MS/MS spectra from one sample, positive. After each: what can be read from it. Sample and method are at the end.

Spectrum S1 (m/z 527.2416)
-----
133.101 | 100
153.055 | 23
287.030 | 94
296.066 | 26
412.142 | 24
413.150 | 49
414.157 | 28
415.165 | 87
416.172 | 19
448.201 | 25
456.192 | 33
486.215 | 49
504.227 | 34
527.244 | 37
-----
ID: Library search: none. Candidate ion formulas, none certain: C25H39N2O8S+ 0.08. By mass alone: 153.055 C8H9O3+, 133.101 C10H13+. It comes off at 8.6 min.

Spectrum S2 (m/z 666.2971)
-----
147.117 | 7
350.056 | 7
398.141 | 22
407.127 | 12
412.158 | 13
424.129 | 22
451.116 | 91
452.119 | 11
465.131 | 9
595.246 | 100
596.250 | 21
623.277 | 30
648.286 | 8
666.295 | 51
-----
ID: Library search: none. No confident formula. By mass alone: 147.117 C11H15+. It comes off at 8.6 min.

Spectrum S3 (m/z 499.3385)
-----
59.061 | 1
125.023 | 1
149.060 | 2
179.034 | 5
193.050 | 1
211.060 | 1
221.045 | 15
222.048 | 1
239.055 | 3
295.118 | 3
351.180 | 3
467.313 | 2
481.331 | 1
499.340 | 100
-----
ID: Best ion formula, uncertain: C29H48NaO5+. It comes off at 8.6 min.

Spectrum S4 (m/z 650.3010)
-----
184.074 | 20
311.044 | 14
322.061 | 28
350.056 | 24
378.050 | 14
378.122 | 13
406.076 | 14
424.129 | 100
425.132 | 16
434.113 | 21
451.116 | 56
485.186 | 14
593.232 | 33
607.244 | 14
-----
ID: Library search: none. No confident formula. It comes off at 8.6 min.

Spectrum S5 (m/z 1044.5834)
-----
107.049 | 11 C7H7O+
133.065 | 8 C9H9O+
135.080 | 100 C9H11O+
136.084 | 4
147.080 | 4 C10H11O+
173.096 | 30 C12H13O+
191.107 | 37 C12H15O2+
285.148 | 4
309.206 | 10 C18H29O4+
325.180 | 21 C21H25O3+
327.195 | 4
457.237 | 6 C30H33O4+
475.248 | 4
609.320 | 4
-----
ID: Ion C63H82NO12+, likely [M+NH4]+ of C63H78O12; structure open. (p = 0.77). It comes off at 8.5 min.

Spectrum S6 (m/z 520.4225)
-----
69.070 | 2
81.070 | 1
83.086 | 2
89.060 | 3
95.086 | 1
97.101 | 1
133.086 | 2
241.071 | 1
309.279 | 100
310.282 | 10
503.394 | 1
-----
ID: Ion C28H58NO7+, likely [M+NH4]+ of C28H54O7; structure open. Much of the strong signal is not assigned to this ion. It comes off at 8.5 min.

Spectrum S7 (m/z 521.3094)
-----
69.070 | 1
81.070 | 1
83.086 | 1
89.060 | 2
95.086 | 1
97.101 | 1
133.086 | 1
309.279 | 48 C20H37O2+
310.282 | 13
355.189 | 2
409.182 | 1
465.246 | 8 C23H38NaO8+ loss of C4H8
466.248 | 1
521.308 | 100 precursor
-----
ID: Best ion formula, uncertain: C27H46NaO8+. Another ion of the same compound would help confirm this. (p = 0.60). It comes off at 8.6 min.

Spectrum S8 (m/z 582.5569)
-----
72.081 | 2
81.070 | 2
102.091 | 4 C5H12NO+
123.117 | 4 C9H15+
127.112 | 5 C8H15O+
184.170 | 100 C11H22NO+
185.173 | 5
311.294 | 6 C20H39O2+
368.352 | 15 C23H46NO2+
369.355 | 2
382.368 | 5 C24H48NO2+
564.545 | 2
565.532 | 3
582.556 | 98 precursor
-----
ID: Best ion formula, uncertain: C35H72N3O3+. A better scan would help confirm this. (p = 0.72). It comes off at 8.7 min.

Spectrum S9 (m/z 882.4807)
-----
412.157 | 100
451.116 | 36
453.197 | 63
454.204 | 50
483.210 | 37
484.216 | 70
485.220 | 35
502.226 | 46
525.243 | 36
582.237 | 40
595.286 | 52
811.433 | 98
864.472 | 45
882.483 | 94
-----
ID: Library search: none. No confident formula. Losses from the precursor: H2O to 864.472. It comes off at 8.6 min.

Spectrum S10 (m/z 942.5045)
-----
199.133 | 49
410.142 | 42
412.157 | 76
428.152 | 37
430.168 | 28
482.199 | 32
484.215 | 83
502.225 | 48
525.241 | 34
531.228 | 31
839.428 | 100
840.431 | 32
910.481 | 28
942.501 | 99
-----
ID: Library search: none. No confident formula. It comes off at 8.6 min.

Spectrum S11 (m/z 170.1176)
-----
58.029 | 2 C2H4NO+ loss of C7H12O
72.045 | 14 C3H6NO+ loss of C6H10O
83.086 | 5 C6H11+ loss of C3H5NO2
84.044 | 4 C4H6NO+ loss of C5H10O
85.101 | 3 C6H13+ loss of C3H3NO2
89.071 | 28
92.050 | 5 C6H6N+ loss of C3H10O2
93.057 | 4 C6H7N+•
97.065 | 5 C6H9O+ loss of C3H7NO
100.039 | 3 C4H6NO2+ loss of C5H10
114.055 | 3 C5H8NO2+ loss of C4H8
130.050 | 7
142.123 | 18 C8H16NO+ loss of CO
170.118 | 100 precursor
-----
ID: Ion C9H16NO2+, likely [M+H]+ of C9H15NO2; structure open. (p = 0.90). It comes off at 8.6 min.

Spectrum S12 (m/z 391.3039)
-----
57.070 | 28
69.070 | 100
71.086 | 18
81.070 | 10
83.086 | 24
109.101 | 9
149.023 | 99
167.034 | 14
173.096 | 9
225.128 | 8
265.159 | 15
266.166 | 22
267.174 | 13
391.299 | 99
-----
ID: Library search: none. No confident formula. By mass alone: 109.101 C8H13+, 83.086 C6H11+, 81.070 C6H9+, 71.086 C5H11+, 69.070 C5H9+, 57.070 C4H9+. It comes off at 8.5 min.

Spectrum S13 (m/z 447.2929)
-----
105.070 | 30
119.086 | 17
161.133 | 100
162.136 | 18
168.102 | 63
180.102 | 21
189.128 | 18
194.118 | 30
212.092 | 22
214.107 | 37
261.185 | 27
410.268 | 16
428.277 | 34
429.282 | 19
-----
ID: Best ion formula, uncertain: C26H40NO5+. What was isolated is the M+1 isotope of that ion. (p = 0.68). It comes off at 8.6 min.

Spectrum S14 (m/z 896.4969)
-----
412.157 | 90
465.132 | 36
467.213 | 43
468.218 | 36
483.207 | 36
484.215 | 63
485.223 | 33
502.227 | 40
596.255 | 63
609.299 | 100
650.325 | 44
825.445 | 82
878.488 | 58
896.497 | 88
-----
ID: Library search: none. No confident formula. Losses from the precursor: H2O to 878.488. It comes off at 8.7 min.

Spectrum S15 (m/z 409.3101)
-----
57.070 | 19 C4H9+
69.070 | 100 C5H9+
83.086 | 31 C6H11+
124.039 | 8
125.133 | 30 C9H17+
180.102 | 29
182.118 | 8
249.164 | 8 C19H21+ loss of C9H20O2
265.159 | 8 C19H21O+ loss of C9H20O
267.174 | 13 C19H23O+ loss of C9H18O
382.274 | 14
391.299 | 7 C28H39O+ loss of H2O
392.258 | 11
409.310 | 41 precursor
-----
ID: Ion formula C28H41O2+; adduct and structure open. A better scan would help confirm this. (p = 0.96). It comes off at 8.6 min.

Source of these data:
Organism: Alternaria
Mass spectrometer: Q Exactive
Study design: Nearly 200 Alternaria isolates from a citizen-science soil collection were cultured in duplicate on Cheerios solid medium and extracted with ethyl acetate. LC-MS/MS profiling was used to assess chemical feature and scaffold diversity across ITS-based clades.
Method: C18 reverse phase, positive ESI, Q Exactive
Time: 3 weeks
Extract: ethyl acetate
Material: fungal culture extract
Title: Chemical and Genetic Fungal Diversity
